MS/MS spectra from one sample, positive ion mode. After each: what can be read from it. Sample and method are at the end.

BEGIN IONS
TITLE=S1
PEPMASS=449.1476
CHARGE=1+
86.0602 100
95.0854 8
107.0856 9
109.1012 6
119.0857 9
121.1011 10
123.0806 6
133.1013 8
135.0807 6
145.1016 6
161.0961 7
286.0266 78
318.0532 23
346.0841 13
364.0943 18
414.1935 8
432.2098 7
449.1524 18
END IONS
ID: C22H26ClN2O6+; most likely C22H25ClN2O6 as [M+H]+. No structure assigned. (p = 0.88). Observed at 495 s.
Annotated peaks: m/z 449.1524 C22H26ClN2O6+ precursor; m/z 364.0943 C18H19ClNO5+; m/z 346.0841 C18H17ClNO4+; m/z 318.0532 C16H13ClNO4+; m/z 286.0266 C15H9ClNO3+; m/z 161.0961 C11H13O+; m/z 145.1016 C11H13+; m/z 135.0807 C9H11O+; m/z 133.1013 C10H13+; m/z 123.0806 C8H11O+; m/z 121.1011 C9H13+; m/z 119.0857 C9H11+; m/z 109.1012 C8H13+; m/z 107.0856 C8H11+; m/z 95.0854 C7H11+; m/z 86.0602 C4H8NO+
Ranked candidates for C22H25ClN2O6 [M+H]+: CCOC(=O)c1c(COCCNC(C)=O)nc(C)c(C(=O)OC)c1-c1ccccc1Cl (in silico) (0.20); something else (0.80)

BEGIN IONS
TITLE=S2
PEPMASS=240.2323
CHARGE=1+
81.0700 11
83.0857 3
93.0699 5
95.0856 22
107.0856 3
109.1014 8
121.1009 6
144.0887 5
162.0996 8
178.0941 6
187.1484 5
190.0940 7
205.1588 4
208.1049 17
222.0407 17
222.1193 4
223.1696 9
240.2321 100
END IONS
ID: Best ion formula, uncertain: C15H30NO+. Observed at 515 s.

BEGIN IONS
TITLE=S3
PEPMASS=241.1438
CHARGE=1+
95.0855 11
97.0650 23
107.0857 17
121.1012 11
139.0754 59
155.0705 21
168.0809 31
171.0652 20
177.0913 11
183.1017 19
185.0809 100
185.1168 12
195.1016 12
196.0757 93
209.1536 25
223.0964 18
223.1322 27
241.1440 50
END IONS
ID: C13H21O4+; most likely C13H20O4 as [M+H]+. No structure assigned. (p = 0.83). Observed at 522 s.
Annotated peaks: m/z 241.1440 C13H21O4+ precursor; m/z 223.1322 C13H19O3+; m/z 195.1016 C11H15O3+; m/z 185.1168 C10H17O3+; m/z 185.0809 C9H13O4+; m/z 183.1017 C10H15O3+; m/z 177.0913 C11H13O2+; m/z 171.0652 C8H11O4+; m/z 155.0705 C8H11O3+; m/z 139.0754 C8H11O2+; m/z 121.1012 C9H13+; m/z 107.0857 C8H11+; m/z 97.0650 C6H9O+; m/z 95.0855 C7H11+

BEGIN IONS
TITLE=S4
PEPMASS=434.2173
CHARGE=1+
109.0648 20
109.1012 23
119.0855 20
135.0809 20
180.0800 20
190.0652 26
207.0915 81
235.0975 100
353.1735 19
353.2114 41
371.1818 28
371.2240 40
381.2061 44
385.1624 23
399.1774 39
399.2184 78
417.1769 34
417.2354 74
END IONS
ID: Best ion formula, uncertain: C23H32NO7+. Observed at 527 s.

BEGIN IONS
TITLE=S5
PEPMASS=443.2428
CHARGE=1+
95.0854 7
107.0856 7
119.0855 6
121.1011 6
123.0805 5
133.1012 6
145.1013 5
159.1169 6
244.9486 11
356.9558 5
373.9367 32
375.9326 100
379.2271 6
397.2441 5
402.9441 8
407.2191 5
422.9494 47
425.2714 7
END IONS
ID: Best ion formula, uncertain: C26H35O6+. Much of the strong signal is not assigned to this ion. Observed at 533 s.

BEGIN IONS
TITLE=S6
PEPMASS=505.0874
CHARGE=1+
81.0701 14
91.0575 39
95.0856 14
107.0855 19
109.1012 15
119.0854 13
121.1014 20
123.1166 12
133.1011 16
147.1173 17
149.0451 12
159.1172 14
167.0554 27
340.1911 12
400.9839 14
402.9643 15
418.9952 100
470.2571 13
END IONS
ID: Low-mass fragments fit 159.1172 C12H15+, 147.1173 C11H15+, 133.1011 C10H13+, 123.1166 C9H15+, 121.1014 C9H13+, 119.0854 C9H11+, 109.1012 C8H13+, 107.0855 C8H11+, 95.0856 C7H11+, 81.0701 C6H9+. No formula scored well. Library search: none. Observed at 615 s.

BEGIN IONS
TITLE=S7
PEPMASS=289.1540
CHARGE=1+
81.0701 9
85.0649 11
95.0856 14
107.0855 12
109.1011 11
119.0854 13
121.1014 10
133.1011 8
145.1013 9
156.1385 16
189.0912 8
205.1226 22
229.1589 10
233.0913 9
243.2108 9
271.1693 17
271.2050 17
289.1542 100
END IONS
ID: Composition C12H27NaO4P+; not identified further. Another ion of the same compound would help confirm this. Observed at 615 s.

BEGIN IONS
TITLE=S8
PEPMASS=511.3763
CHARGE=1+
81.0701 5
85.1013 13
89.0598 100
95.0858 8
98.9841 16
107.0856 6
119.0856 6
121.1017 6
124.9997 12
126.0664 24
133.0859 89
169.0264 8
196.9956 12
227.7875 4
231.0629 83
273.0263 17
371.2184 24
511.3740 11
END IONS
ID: C31H52NaO4+; most likely C31H52O4 as [M+Na]+. No structure assigned. Another ion of the same compound would help confirm this. (p = 0.84). Observed at 684 s.
Annotated peaks: m/z 511.3740 C31H52NaO4+ precursor; m/z 371.2184 C21H32NaO4+; m/z 231.0629 C11H12NaO4+; m/z 169.0264 C9H6NaO2+; m/z 121.1017 C9H13+; m/z 119.0856 C9H11+; m/z 107.0856 C8H11+; m/z 95.0858 C7H11+; m/z 85.1013 C6H13+; m/z 81.0701 C6H9+

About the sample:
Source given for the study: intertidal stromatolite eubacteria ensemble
Mass spectrometer: Q Exactive
Site: S1
Setting: stromatolite barrage pool
Method: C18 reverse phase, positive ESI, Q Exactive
Material: pool water (dissolved organic matter)
Study: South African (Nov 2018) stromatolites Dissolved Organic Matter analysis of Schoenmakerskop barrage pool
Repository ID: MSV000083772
